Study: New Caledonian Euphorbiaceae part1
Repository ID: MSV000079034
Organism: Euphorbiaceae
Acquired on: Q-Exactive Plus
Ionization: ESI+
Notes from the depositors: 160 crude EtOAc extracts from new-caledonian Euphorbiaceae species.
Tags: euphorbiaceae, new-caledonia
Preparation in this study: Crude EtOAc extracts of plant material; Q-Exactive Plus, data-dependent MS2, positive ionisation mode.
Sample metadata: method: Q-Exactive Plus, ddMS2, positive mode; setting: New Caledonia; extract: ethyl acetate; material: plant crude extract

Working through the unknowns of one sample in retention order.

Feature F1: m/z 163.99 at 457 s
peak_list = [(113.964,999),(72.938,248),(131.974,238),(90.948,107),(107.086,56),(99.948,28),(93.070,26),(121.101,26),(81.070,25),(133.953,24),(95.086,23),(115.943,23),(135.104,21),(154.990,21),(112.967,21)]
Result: Likely inorganic or metal-containing ion.

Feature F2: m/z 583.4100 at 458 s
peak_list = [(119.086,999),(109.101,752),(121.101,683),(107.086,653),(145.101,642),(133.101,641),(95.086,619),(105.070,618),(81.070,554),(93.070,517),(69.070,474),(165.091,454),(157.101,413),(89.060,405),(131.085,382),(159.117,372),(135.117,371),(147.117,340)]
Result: Small ions: 165.091 C10H13O2+, 159.117 C12H15+, 157.101 C12H13+, 147.117 C11H15+, 145.101 C11H13+, 119.086 C9H11+, 109.101 C8H13+, 107.086 C8H11+, 105.070 C8H9+, 95.086 C7H11+, 93.070 C7H9+, 89.060 C4H9O2+, 81.070 C6H9+, 69.070 C5H9+. Possible markers: 89.060 (polyethylene glycol unit).

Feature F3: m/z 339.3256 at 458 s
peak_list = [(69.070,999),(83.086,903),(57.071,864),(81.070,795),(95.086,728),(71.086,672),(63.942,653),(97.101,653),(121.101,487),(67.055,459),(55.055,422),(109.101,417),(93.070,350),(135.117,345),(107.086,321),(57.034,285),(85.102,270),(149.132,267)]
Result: Small ions: 109.101 C8H13+, 107.086 C8H11+, 97.101 C7H13+, 95.086 C7H11+, 93.070 C7H9+, 85.102 C6H13+, 83.086 C6H11+, 81.070 C6H9+, 71.086 C5H11+, 69.070 C5H9+, 67.055 C5H7+.

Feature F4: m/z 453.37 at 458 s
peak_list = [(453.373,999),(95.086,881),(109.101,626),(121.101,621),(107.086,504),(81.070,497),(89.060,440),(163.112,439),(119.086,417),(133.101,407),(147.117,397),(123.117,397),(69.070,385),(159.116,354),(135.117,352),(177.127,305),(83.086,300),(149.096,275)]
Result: Small ions: 163.112 C11H15O+, 149.096 C10H13O+, 147.117 C11H15+, 123.117 C9H15+, 119.086 C9H11+, 109.101 C8H13+, 107.086 C8H11+, 95.086 C7H11+, 89.060 C4H9O2+, 83.086 C6H11+, 81.070 C6H9+, 69.070 C5H9+. Possible markers: 89.060 (polyethylene glycol unit).

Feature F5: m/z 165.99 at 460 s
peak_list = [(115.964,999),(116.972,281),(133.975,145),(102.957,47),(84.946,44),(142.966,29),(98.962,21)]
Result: Likely inorganic or metal-containing ion.

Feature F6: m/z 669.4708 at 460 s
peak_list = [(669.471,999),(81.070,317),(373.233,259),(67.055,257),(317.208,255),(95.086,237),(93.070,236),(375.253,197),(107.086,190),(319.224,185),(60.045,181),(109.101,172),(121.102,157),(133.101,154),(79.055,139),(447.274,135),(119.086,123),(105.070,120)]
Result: Small ions: 119.086 C9H11+, 109.101 C8H13+, 107.086 C8H11+, 105.070 C8H9+, 95.086 C7H11+, 93.070 C7H9+, 81.070 C6H9+, 79.055 C6H7+.

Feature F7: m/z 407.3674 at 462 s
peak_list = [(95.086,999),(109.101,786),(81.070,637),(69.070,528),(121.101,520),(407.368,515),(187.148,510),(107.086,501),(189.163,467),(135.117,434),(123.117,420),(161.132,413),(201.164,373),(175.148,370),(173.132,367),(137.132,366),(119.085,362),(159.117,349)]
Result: Small ions: 173.132 C13H17+, 161.132 C12H17+, 159.117 C12H15+, 137.132 C10H17+, 123.117 C9H15+, 119.085 C9H11+, 109.101 C8H13+, 107.086 C8H11+, 95.086 C7H11+, 81.070 C6H9+, 69.070 C5H9+.

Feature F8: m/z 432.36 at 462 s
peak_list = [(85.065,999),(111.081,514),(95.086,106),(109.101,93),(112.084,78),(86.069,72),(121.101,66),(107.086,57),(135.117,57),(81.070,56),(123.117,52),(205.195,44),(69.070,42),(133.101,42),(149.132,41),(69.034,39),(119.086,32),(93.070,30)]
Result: Small ions: 123.117 C9H15+, 111.081 C7H11O+, 109.101 C8H13+, 107.086 C8H11+, 95.086 C7H11+, 85.065 C5H9O+, 81.070 C6H9+.
